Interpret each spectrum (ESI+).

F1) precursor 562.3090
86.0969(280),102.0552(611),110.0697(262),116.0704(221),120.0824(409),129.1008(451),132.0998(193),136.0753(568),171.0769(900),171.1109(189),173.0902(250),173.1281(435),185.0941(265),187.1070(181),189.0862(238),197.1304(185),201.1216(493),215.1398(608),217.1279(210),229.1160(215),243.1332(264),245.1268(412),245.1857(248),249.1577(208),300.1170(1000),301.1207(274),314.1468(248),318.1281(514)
Best ion formula, uncertain: C24H44N5O10+. It comes off at 3.5 min.
Assigned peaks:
- 318.1281 = C12H20N3O7+
- 314.1468 = C14H22N2O6+•
- 300.1170 = C12H18N3O6+
- 245.1857 = C12H25N2O3+
- 243.1332 = C11H19N2O4+
- 229.1160 = C8H15N5O3+•
- 217.1279 = C8H17N4O3+
- 189.0862 = C7H13N2O4+
- 187.1070 = C8H15N2O3+
- 185.0941 = C11H11N3+•
- 173.1281 = C8H17N2O2+
- 171.0769 = C7H11N2O3+
- 136.0753 = C8H10NO+
- 116.0704 = C5H10NO2+
- 102.0552 = C4H8NO2+
- 86.0969 = C5H12N+

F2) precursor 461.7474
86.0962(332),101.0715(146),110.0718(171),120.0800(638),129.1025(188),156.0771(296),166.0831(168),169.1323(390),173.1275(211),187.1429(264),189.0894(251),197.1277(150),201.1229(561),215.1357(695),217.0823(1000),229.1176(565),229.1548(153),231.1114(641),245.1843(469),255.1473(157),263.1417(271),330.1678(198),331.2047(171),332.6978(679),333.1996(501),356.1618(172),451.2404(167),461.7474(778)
Fragments with one fitting formula: 129.1025 C6H13N2O+, 120.0800 C8H10N+, 101.0715 C4H9N2O+, 86.0962 C5H12N+. Commonly read as 120.0800 (phenylalanine immonium), 86.0962 (leucine or isoleucine immonium), though other structures fit. It comes off at 3.5 min.

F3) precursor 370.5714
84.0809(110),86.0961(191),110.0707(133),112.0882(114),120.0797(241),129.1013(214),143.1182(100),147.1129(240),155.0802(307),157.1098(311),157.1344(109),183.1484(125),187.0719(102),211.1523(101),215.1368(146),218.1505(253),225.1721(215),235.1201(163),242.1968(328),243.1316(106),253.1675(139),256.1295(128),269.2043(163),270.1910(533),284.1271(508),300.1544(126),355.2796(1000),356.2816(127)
Fragments with one fitting formula: 143.1182 C7H15N2O+, 120.0797 C8H10N+, 110.0707 C5H8N3+, 86.0961 C5H12N+, 84.0809 C5H10N+. Commonly read as 120.0797 (phenylalanine immonium), 86.0961 (leucine or isoleucine immonium), though other structures fit. It comes off at 3.6 min.

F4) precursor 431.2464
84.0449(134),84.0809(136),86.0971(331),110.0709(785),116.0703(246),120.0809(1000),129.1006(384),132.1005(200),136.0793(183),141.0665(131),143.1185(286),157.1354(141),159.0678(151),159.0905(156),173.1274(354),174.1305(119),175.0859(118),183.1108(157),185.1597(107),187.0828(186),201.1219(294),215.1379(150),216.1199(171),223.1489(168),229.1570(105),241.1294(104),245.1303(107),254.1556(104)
Fragments with one fitting formula: 159.0905 C10H11N2+, 120.0809 C8H10N+, 116.0703 C5H10NO2+, 110.0709 C5H8N3+, 84.0809 C5H10N+, 84.0449 C4H6NO+. Commonly read as 159.0905 (tryptophan immonium), 120.0809 (phenylalanine immonium), 110.0709 (histidine immonium), though other structures fit. It comes off at 3.5 min.

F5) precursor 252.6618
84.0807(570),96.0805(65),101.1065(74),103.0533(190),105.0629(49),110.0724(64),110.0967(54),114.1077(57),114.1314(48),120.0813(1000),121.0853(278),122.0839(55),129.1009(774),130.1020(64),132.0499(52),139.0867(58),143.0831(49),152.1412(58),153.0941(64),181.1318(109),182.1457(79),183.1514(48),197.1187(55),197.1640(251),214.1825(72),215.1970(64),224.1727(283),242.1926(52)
Not annotated. It comes off at 3.6 min.

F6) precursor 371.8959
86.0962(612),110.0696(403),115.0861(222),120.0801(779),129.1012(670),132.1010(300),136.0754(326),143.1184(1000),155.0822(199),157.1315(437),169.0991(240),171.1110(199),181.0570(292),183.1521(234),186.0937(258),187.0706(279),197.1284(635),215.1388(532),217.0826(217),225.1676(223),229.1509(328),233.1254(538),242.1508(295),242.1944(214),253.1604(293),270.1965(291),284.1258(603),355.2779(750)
Fragments with one fitting formula: 136.0754 C8H10NO+, 120.0801 C8H10N+, 115.0861 C5H11N2O+, 86.0962 C5H12N+. Commonly read as 136.0754 (tyrosine immonium), 120.0801 (phenylalanine immonium), 86.0962 (leucine or isoleucine immonium), though other structures fit. It comes off at 3.5 min.

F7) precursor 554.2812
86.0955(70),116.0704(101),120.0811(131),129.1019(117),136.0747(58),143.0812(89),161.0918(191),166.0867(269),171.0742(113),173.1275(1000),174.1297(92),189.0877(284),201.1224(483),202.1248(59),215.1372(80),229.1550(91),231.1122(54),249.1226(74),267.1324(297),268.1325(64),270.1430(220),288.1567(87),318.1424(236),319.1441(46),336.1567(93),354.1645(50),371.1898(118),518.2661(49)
Likely formula C25H39N5O9 ([M+H]+, ion C25H40N5O9+). It comes off at 3.5 min.
Assigned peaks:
- 371.1898 = C16H27N4O6+ (C9H13NO3 lost)
- 354.1645 = C16H24N3O6+
- 318.1424 = C16H20N3O4+
- 270.1430 = C12H20N3O4+
- 268.1325 = C17H18NO2+
- 267.1324 = C13H19N2O4+
- 249.1226 = C13H17N2O3+
- 231.1122 = C13H15N2O2+
- 229.1550 = C11H21N2O3+
- 201.1224 = C9H17N2O3+
- 173.1275 = C8H17N2O2+
- 171.0742 = C5H9N5O2+•
- 166.0867 = C9H12NO2+
- 161.0918 = C6H13N2O3+
- 143.0812 = C6H11N2O2+
- 136.0747 = C8H10NO+
- 129.1019 = C6H13N2O+
- 120.0811 = C8H10N+
- 116.0704 = C5H10NO2+
- 86.0955 = C5H12N+
Candidates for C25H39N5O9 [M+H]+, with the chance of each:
- 7% CC(C)CC(NC(=O)C(N)CO)C(=O)NC(CO)C(=O)NC(C(=O)NC(Cc1ccccc1)C(=O)O)C(C)O (in silico)
- 4% CCC(C)C(NC(=O)C(N)CO)C(=O)NC(CO)C(=O)NC(C(=O)NC(Cc1ccccc1)C(=O)O)C(C)O (in silico)
- 89% something else

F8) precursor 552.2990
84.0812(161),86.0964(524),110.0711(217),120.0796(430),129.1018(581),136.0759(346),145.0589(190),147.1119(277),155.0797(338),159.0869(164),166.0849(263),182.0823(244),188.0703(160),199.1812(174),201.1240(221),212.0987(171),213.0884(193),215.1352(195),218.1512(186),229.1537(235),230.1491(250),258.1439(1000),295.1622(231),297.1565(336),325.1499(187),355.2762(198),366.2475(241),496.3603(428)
Best ion formula, uncertain: C26H42N5O8+. It comes off at 3.6 min.
Assigned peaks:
- 325.1499 = C14H21N4O5+
- 258.1439 = C11H20N3O4+
- 230.1491 = C10H20N3O3+
- 229.1537 = C11H21N2O3+
- 213.0884 = C12H11N3O+•
- 188.0703 = C11H10NO2+
- 166.0849 = C9H12NO2+
- 159.0869 = C5H11N4O2+
- 155.0797 = C5H9N5O+•
- 147.1119 = C6H15N2O2+
- 136.0759 = C8H10NO+
- 129.1018 = C6H13N2O+
- 120.0796 = C8H10N+
- 110.0711 = C5H8N3+
- 86.0964 = C5H12N+
- 84.0812 = C5H10N+

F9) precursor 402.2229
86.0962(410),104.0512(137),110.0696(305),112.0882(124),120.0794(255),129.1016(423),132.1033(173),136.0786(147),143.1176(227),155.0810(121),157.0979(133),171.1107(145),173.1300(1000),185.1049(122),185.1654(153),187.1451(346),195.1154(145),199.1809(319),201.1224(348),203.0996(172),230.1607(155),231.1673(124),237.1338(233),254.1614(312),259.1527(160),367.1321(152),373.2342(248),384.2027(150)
Best ion formula, uncertain: C18H32N3O7+. This scan alone may not settle the call. It comes off at 3.5 min.

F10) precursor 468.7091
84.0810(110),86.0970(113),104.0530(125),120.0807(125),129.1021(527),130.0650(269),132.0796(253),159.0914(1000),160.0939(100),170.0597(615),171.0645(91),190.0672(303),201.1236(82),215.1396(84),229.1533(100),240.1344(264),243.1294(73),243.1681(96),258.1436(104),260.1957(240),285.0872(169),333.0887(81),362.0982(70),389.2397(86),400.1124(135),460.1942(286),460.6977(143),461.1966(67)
Fragments with one fitting formula: 159.0914 C10H11N2+, 132.0796 C9H10N+, 130.0650 C9H8N+, 129.1021 C6H13N2O+, 120.0807 C8H10N+, 86.0970 C5H12N+, 84.0810 C5H10N+. Commonly read as 159.0914 (tryptophan immonium), 130.0650 (indole methylene), though other structures fit. It comes off at 3.6 min.

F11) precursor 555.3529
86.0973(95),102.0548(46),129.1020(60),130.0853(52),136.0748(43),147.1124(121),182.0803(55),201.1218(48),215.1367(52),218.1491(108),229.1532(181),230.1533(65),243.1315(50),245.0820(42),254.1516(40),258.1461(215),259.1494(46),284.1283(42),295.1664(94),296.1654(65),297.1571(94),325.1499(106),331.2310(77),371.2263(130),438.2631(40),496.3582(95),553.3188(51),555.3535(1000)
Fragments with one fitting formula: 147.1124 C6H15N2O2+, 129.1020 C6H13N2O+, 102.0548 C4H8NO2+. It comes off at 3.6 min.

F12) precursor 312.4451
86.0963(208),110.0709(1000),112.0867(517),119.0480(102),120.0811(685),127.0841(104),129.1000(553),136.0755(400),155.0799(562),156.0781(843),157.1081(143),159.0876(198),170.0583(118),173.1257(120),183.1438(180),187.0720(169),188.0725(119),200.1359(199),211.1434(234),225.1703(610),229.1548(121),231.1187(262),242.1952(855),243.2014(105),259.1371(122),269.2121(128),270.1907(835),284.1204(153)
Fragments with one fitting formula: 110.0709 C5H8N3+, 86.0963 C5H12N+. Commonly read as 110.0709 (histidine immonium), 86.0963 (leucine or isoleucine immonium), though other structures fit. It comes off at 3.5 min.

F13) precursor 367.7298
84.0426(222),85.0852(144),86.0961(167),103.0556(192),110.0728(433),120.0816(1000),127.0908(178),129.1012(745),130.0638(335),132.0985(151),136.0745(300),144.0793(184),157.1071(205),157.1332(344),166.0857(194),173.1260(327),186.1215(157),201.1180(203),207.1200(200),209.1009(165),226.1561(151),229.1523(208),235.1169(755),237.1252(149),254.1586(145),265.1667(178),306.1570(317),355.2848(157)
Fragments with one fitting formula: 157.1332 C8H17N2O+, 157.1071 C6H13N4O+, 86.0961 C5H12N+. Commonly read as 86.0961 (leucine or isoleucine immonium), though other structures fit. It comes off at 3.5 min.

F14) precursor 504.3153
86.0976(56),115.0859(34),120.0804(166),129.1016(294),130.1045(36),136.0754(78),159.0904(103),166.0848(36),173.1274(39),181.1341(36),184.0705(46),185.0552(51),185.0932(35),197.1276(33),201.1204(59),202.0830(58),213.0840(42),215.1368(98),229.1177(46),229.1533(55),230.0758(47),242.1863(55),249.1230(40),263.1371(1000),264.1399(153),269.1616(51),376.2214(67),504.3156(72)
Fragments with one fitting formula: 136.0754 C8H10NO+, 120.0804 C8H10N+. Commonly read as 120.0804 (phenylalanine immonium), though other structures fit. It comes off at 3.6 min.

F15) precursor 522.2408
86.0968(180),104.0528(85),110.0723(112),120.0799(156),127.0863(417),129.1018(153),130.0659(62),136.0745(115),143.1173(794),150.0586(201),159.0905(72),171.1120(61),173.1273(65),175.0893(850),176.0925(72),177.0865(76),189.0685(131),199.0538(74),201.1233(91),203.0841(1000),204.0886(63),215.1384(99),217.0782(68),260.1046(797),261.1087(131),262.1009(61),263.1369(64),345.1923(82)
Best ion formula, uncertain: C21H40N5O6S2+. It comes off at 3.6 min.
Assigned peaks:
- 262.1009 = C13H16N3OS+
- 260.1046 = C10H18N3O3S+
- 217.0782 = C12H13N2S+
- 215.1384 = C10H19N2O3+
- 201.1233 = C9H17N2O3+
- 177.0865 = C6H13N2O4+
- 175.0893 = C7H15N2OS+
- 173.1273 = C8H17N2O2+
- 171.1120 = C8H15N2O2+
- 159.0905 = C10H11N2+
- 150.0586 = C5H12NO2S+
- 143.1173 = C7H15N2O+
- 136.0745 = C8H10NO+
- 129.1018 = C6H13N2O+
- 127.0863 = C6H11N2O+
- 120.0799 = C8H10N+
- 104.0528 = C4H10NS+
- 86.0968 = C5H12N+

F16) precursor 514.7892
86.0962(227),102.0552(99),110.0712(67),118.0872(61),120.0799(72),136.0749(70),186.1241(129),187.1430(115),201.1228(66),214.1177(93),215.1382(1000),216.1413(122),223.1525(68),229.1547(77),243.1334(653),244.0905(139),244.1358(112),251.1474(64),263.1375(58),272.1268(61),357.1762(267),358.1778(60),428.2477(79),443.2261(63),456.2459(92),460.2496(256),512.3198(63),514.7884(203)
Fragments with one fitting formula: 120.0799 C8H10N+, 102.0552 C4H8NO2+, 86.0962 C5H12N+. Commonly read as 86.0962 (leucine or isoleucine immonium), though other structures fit. It comes off at 3.6 min.

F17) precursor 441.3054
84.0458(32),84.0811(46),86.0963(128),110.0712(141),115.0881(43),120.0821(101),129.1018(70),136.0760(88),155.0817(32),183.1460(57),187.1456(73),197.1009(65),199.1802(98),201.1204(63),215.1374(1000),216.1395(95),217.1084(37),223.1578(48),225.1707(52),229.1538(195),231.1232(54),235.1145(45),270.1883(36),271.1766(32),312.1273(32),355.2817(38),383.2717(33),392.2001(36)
Likely formula C22H40N4O5 ([M+H]+, ion C22H41N4O5+). This scan alone may not settle the call. It comes off at 3.6 min.
Assigned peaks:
- 229.1538 = C11H21N2O3+
- 225.1707 = C11H21N4O+
- 215.1374 = C10H19N2O3+
- 199.1802 = C11H23N2O+
- 136.0760 = C8H10NO+
- 129.1018 = C6H13N2O+
- 110.0712 = C5H8N3+
- 86.0963 = C5H12N+
- 84.0811 = C5H10N+

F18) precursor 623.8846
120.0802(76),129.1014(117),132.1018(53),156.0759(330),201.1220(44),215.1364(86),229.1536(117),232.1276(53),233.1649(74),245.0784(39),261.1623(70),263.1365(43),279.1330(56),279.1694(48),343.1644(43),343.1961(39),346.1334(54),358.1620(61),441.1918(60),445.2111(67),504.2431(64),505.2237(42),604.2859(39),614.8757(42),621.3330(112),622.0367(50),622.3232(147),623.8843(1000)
Fragments with one fitting formula: 156.0759 C6H10N3O2+, 132.1018 C6H14NO2+, 120.0802 C8H10N+. Commonly read as 120.0802 (phenylalanine immonium), though other structures fit. It comes off at 3.5 min.

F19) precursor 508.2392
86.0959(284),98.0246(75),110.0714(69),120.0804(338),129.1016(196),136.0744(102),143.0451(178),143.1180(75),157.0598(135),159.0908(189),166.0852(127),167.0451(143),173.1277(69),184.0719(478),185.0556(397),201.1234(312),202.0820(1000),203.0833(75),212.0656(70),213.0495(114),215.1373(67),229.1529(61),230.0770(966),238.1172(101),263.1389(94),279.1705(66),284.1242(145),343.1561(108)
Fragments with one fitting formula: 159.0908 C10H11N2+, 157.0598 C6H9N2O3+, 143.1180 C7H15N2O+, 120.0804 C8H10N+, 86.0959 C5H12N+. Commonly read as 159.0908 (tryptophan immonium), 120.0804 (phenylalanine immonium), though other structures fit. It comes off at 3.6 min.

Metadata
Sample origin: Homo sapiens
Instrument: maXis
Preparation in this study: Sputum extracted with ethyl acetate then methanol, diluted in methanol with ampicillin internal standard; Bruker maXis Impact II LC-MS/MS, Kinetex C18 UPLC column, 14 min water-acetonitrile gradient.
Sample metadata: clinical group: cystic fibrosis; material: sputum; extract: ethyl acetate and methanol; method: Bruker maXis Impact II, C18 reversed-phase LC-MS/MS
Dataset: Longitudinal CF Sputum Samples
Keywords: Cystic Fibrosis
